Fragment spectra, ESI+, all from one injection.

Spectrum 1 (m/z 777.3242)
up to 5%: 111.0436 [C6H7O2+],129.0544 [C6H9O3+],163.0391 [C9H7O3+],227.0527 [C8H12NaO6+],249.0615,271.0426 [C9H12NaO8+],483.2715,691.3307,733.3390 [C36H54NaO14+ (loss of CO2)]
5 to 25%: 171.0652 [C8H11O4+],189.0762 [C8H13O5+],530.2815
25 to 60%: 529.2771
over 60%: 777.3298 [C37H54NaO16+ (precursor)]
Assignment: Tentative composition C37H54NaO16+. Estimated probability 0.89. tR 4.2 min.

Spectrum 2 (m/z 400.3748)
up to 5%: 357.1641
5 to 25%: 95.0856 [C7H11+],122.0806 [C4H12NO3+],132.9870,135.0024,145.0650,296.2974,301.1401,356.1547,369.1698,397.3264
25 to 60%: 312.2981
over 60%: 311.2948 [C20H39O2+ (loss of C4H11NO)],400.3788 [C24H50NO3+ (precursor)]
Assignment: Tentative composition C24H50NO3+. Estimated probability 0.75. tR 7.1 min.

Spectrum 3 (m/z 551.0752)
5 to 25%: 125.0231 [C6H5O3+],164.0420,169.0137,190.9950 [C7H4NaO5+],203.0317 [C9H8NaO4+],209.0054 [C7H6NaO6+],227.0170,387.0323,390.0507
25 to 60%: 103.0148 [C5H4NaO+],163.0389 [C9H7O3+]
over 60%: 147.0049 [C6H4NaO3+],389.0476 [C16H14NaO10+],551.0791 [C25H20NaO13+ (precursor)]
Assignment: [M+Na]+ of C25H20O13; best candidate, uncertain: O=C(C=Cc1ccc(O)c(O)c1)OC1C=C(C(=O)O)OC(C(=O)O)C1OC(=O)C=Cc1ccc(O)c(O)c1. Estimated probability 0.53. tR 3.9 min.
Possible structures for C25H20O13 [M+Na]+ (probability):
- O=C(C=Cc1ccc(O)c(O)c1)OC1C=C(C(=O)O)OC(C(=O)O)C1OC(=O)C=Cc1ccc(O)c(O)c1, p=0.53
- something else, p=0.47

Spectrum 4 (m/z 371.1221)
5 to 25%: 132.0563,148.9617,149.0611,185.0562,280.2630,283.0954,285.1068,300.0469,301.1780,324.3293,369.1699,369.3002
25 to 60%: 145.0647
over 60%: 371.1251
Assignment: Not annotated. tR 6.9 min.

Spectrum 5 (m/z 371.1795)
up to 5%: 125.0565,145.0639,185.0570 [C10H10NaO2+],207.0993 [C10H16NaO3+],209.1154,268.1017,270.1186,284.1342,368.1540
5 to 25%: 267.0990 [C15H16NaO3+],269.1148 [C15H18NaO3+],283.1301 [C16H20NaO3+ (loss of C4H8O2)]
25 to 60%: 369.1671
over 60%: 371.1827 [C20H28NaO5+ (precursor)]
Assignment: C20H28NaO5+; most likely C20H28O5 as [M+Na]+. No structure assigned. Estimated probability 0.98. tR 7.4 min.
Possible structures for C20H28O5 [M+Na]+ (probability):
- Cc1ccc(C2(COC(=O)CC(C)C)CO2)c(OC(=O)CC(C)C)c1, p=0.08
- C=C(C(=O)CC=C(C)C)C1CC2OC2(C)C(=O)C1OC(=O)CC(C)C, p=0.03
- something else, p=0.89

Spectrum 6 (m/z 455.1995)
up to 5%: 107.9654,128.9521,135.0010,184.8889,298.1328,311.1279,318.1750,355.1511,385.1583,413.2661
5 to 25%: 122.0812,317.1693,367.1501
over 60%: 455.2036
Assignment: Small ions: 122.0812 C4H12NO3+. tR 7.6 min.

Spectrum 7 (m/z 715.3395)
up to 5%: 123.0412,226.9518,267.0989,269.1146,368.1545,371.1245,371.1792 [C29H23+],372.1833
5 to 25%: 367.1514 [C20H24NaO5+],370.1707
over 60%: 369.1667 [C20H26NaO5+]
Assignment: Tentative composition C40H52NaO10+. Estimated probability 0.81. tR 7.3 min.

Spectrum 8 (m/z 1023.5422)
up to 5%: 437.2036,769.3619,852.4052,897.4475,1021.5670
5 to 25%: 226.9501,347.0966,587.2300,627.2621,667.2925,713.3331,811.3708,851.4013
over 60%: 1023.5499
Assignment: Not annotated. tR 7.4 min.

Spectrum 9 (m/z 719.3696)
up to 5%: 158.9628,185.0566,226.9519,269.1152,283.1303,367.1507 [C20H24NaO5+],368.1537,373.1891
5 to 25%: 369.1668 [C20H26NaO5+],370.1702,372.1860
over 60%: 371.1825 [C20H28NaO5+]
Assignment: Tentative composition C40H56NaO10+. Likely class: Prenol lipids. Estimated probability 0.88. tR 7.4 min.

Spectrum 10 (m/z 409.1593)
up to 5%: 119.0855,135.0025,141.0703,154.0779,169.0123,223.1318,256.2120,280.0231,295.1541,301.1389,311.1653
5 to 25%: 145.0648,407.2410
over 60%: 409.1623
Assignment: Tentative composition C22H26NaO6+. tR 5.0 min.

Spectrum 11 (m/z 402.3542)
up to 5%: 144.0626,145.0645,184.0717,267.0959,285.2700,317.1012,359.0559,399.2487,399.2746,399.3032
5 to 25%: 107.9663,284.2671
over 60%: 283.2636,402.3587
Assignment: Tentative composition C23H48NO4+. tR 6.2 min.

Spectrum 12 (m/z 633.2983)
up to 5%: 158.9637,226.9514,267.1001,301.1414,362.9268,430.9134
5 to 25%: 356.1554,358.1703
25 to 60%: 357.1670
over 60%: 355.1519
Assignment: Tentative formulas, best first: C27H50N2NaO11S+ 0.33. tR 7.1 min.

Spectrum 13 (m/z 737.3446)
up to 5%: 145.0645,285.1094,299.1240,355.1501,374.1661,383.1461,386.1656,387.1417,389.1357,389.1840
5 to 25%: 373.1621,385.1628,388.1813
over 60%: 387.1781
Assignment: Tentative formulas, best first: C39H54NaO12+ 0.45. tR 6.0 min.

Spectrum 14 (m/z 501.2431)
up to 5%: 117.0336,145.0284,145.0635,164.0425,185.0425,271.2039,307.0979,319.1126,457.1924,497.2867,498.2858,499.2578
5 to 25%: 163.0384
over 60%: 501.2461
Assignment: No confident match or formula. tR 4.6 min.

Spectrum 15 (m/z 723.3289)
up to 5%: 145.0647 [C10H9O+]
5 to 25%: 185.0574 [C10H10NaO2+],274.1135,361.1624,371.1468,374.1667,375.1772 [C19H28NaO6+],383.1454 [C20H24NaO6+],384.1484,386.1646,387.1425 [C21H23O7+]
over 60%: 273.1099 [C14H18NaO4+],373.1622,385.1620
Assignment: Tentative composition C38H52NaO12+. Estimated probability 0.56. tR 5.6 min.

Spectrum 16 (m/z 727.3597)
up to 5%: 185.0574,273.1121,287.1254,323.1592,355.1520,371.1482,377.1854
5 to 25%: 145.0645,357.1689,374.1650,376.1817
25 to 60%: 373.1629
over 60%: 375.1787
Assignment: Tentative formulas, best first: C38H56NaO12+ 0.29. tR 6.1 min.

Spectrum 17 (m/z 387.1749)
up to 5%: 132.0566 [C9H8O+•],145.0646 [C10H9O+],162.0668,185.0573 [C10H10NaO2+],273.1049,285.1110 [C17H17O4+],287.1245 [C15H20NaO4+],355.1138
5 to 25%: 272.1022 [C14H17NaO4+•],385.1625
over 60%: 387.1781 [C20H28NaO6+ (precursor)]
Assignment: C20H28NaO6+; most likely C20H28O6 as [M+Na]+. No structure assigned. Estimated probability 0.89. tR 5.7 min.

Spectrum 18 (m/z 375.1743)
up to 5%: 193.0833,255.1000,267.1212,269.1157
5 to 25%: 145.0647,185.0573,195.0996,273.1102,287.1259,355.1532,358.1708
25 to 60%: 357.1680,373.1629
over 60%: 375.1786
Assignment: C19H28NaO6+; most likely C19H28O6 as [M+Na]+. No structure assigned. tR 6.1 min.

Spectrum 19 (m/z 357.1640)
up to 5%: 111.0409,123.0411,145.0647 [C10H9O+],193.0836 [C9H14NaO3+],195.0991 [C9H16NaO3+],256.1025,268.1027,270.1187
5 to 25%: 185.0572 [C10H10NaO2+],255.0995 [C14H16NaO3+],267.0993 [C15H16NaO3+ (loss of C4H10O2)],269.1150 [C15H18NaO3+ (loss of C4H8O2)]
25 to 60%: 355.1521
over 60%: 357.1676 [C19H26NaO5+ (precursor)]
Assignment: C19H26NaO5+; most likely C19H26O5 as [M+Na]+. No structure assigned. Estimated probability 0.92. tR 7.0 min.
Possible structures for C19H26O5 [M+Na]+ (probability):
- CCC(C)C(=O)OCC1(c2ccc(C)cc2OC(=O)C(C)C)CO1, p=0.19
- something else, p=0.81

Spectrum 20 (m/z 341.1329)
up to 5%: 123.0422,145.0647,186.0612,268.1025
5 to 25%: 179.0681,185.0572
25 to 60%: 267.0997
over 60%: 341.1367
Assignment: C18H22NaO5+; most likely C18H22O5 as [M+Na]+. No structure assigned. tR 6.4 min.

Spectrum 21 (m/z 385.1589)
up to 5%: 133.0227,135.0040 [C5H4NaO3+],145.0643 [C10H9O+],146.0682,185.0570 [C10H10NaO2+],205.0836 [C10H14NaO3+],207.0398,267.0987 [C15H16NaO3+],285.1102 [C17H17O4+],303.1229 [C17H19O5+ (loss of C3H7NaO)],383.1464
over 60%: 385.1618 [C20H26NaO6+ (precursor)]
Assignment: C20H26NaO6+; most likely C20H26O6 as [M+Na]+. No structure assigned. Estimated probability 0.92. tR 5.7 min.
Possible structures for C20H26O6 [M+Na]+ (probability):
- CC=C(C)C(=O)OCC(O)(COC(=O)C(C)=CC)c1ccc(C)cc1O, p=0.15
- Fastigilin B, CC(C)=CC(=O)OC1C2C(C)C(=O)OC2C(O)C(C)C2C=CC(=O)C21C, p=0.03
- something else, p=0.82

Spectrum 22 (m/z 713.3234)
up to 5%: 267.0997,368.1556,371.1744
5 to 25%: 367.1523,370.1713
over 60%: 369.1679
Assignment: Unknown. tR 7.2 min.

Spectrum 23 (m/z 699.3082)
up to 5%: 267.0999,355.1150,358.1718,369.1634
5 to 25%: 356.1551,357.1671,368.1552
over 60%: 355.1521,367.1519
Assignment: Tentative formulas, best first: C39H48NaO10+ 0.47. tR 7.1 min.

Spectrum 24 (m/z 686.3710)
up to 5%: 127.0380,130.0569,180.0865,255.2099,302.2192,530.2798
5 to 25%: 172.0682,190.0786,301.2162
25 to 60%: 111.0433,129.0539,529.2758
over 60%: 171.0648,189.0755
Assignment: Small ions: 171.0648 C8H11O4+, 129.0539 C6H9O3+. tR 4.0 min.

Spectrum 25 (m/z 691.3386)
up to 5%: 269.1149,359.1736
5 to 25%: 356.1553,358.1710
25 to 60%: 355.1521 [C21H23O5+]
over 60%: 357.1678 [C21H25O5+]
Assignment: Tentative composition C38H52NaO10+. Likely class: Naphthopyrans. Estimated probability 0.81. tR 7.0 min.

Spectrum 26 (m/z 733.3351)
up to 5%: 111.0436 [C6H7O2+],122.0813,142.9374,163.0385 [C9H7O3+],185.0415 [C6H10NaO5+],301.2162 [C20H29O2+],303.0490 [C15H11O7+],529.2772,689.2598,729.3283
5 to 25%: 231.0865 [C10H15O6+],571.2872 [C30H44NaO9+],572.2906
over 60%: 733.3394 [C36H54NaO14+ (precursor)]
Assignment: C36H54NaO14+; most likely C36H54O14 as [M+Na]+. No structure assigned. Estimated probability 0.75. tR 4.4 min.

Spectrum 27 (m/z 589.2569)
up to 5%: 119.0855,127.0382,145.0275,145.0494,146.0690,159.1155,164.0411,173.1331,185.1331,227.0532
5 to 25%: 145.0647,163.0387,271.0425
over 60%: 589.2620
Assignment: Small ions: 145.0494 C6H9O4+, 119.0855 C9H11+. tR 4.2 min.

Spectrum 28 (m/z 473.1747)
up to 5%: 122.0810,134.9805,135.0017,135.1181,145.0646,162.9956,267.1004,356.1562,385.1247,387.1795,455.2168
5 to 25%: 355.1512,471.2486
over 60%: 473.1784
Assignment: Tentative composition C23H30NaO9+. tR 6.2 min.

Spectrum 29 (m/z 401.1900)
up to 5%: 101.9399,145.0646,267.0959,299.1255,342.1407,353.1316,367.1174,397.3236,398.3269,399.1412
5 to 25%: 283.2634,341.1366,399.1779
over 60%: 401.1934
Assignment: Tentative composition C21H30NaO6+. tR 6.3 min.

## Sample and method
Source: Phlox adsurgens
Mass spectrometer: maXis
Study design: A single methanol extract of aerial parts of Phlox adsurgens (wagon wheel) from a botanical garden was profiled by LC-MS. No comparison groups are included in the design.
Preparation in this study: Aerial material freeze-dried and extracted three times with methanol; analysed on a maXis qTOF mass spectrometer.
Extract: methanol
Material: aerial parts
Method: maXis qTOF
Project: Phlox absurgens aerial extract
Repository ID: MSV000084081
